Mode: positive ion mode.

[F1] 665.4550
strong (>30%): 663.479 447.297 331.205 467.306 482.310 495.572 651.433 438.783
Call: Best ion formula, uncertain: C42H64O4P+. The selected precursor is its M+2 isotope peak. Eluted at 702 s.

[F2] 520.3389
strong (>30%): 184.072
medium (5-30%): 185.077
weak (<5%): 124.998 [C2H6O4P+] 270.316 86.097 502.325
Call: Likely the lipid LPC 18:2 (C26H50NO7P, [M+H]+). Estimated probability 0.84. Eluted at 790 s.

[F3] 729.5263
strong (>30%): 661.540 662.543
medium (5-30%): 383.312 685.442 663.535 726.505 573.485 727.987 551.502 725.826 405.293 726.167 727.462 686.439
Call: Tentative formulas, best first: C42H74NaO8+ (score 0.15, explains 66%). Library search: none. Eluted at 753 s.

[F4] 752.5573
strong (>30%): 184.072 611.542 [C41H71O3+] 363.290 337.272 [C21H37O3+] 612.541 [C37H75NO3P+] 361.270 [C23H37O3+]
medium (5-30%): 613.550 [C41H73O3+] 387.290 390.274 695.458 749.525 146.979 365.306 164.006
Call: Best ion formula, uncertain: C43H79NO7P+. Likely class: Glycerophospholipids. Estimated probability 0.82. Eluted at 626 s.

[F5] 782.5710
strong (>30%): 184.072
medium (5-30%): 780.551 146.980 597.485 721.476 782.569 [C44H81NO8P+ precursor] 575.503 [C37H67O4+] 722.482 598.488
weak (<5%): 185.076 576.507 [C33H71NO4P+] 86.097 599.493 723.478
Call: Best ion formula, uncertain: C44H81NO8P+. Likely class: Glycerophospholipids. Estimated probability 0.70. Eluted at 638 s.

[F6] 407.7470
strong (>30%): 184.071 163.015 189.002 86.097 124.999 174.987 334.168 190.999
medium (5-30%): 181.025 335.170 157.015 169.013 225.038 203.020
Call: Low-mass fragments fit 86.097 C5H12N+. No confident formula. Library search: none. Eluted at 792 s.

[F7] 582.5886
strong (>30%): 282.278 [C18H36NO+] 299.305 [C18H39N2O+]
medium (5-30%): 537.536 [C34H69N2O2+ loss of C2H7N] 283.285 281.294 [C18H37N2+] 300.306 538.541
weak (<5%): 282.234 579.355
Call: Likely N-[2-(hexadecanoylamino)ethyl]octadecanamide, CCCCCCCCCCCCCCCCCC(=O)NCCNC(=O)CCCCCCCCCCCCCCC or a close isomer (C36H72N2O2, [M+NH4]+). Estimated probability 0.74. Eluted at 718 s.
Chance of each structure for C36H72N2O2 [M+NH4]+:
- N-[2-(hexadecanoylamino)ethyl]octadecanamide, CCCCCCCCCCCCCCCCCC(=O)NCCNC(=O)CCCCCCCCCCCCCCC, p=74%
- none of these, p=26%

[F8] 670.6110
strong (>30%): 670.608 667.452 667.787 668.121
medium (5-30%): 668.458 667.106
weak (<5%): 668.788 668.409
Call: The ion is C42H81NNaO3+. This ion alone may not settle the call. Some main peaks are unassigned, so the spectrum may be mixed. Eluted at 707 s.

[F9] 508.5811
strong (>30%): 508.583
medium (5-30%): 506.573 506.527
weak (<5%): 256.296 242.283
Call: The ion is C35H74N+. A better scan would help confirm this. Eluted at 624 s.

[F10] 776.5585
strong (>30%): 184.071 385.273 146.981 721.480 597.486 386.277 575.505 [C37H67O4+]
medium (5-30%): 387.286 [C25H39O3+] 722.480 392.292 598.483 307.301 [C21H39O+] 637.557 [C43H73O3+] 776.560 [C45H79NO7P+ precursor]
Call: Best ion formula, uncertain: C45H79NO7P+. Estimated probability 0.53. Eluted at 639 s.

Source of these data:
Source given for the study: food metagenome
MS platform: maXis
Method: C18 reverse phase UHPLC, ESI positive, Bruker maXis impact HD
Material: Chicken_NS_as_to_part_and_cooking_method_NS_as_to_skin_eaten
Extract: ethanol-water (19:1)
Setting: solid material, frozen
Data set: GFOP - Food - Beverage - Data set 1
MassIVE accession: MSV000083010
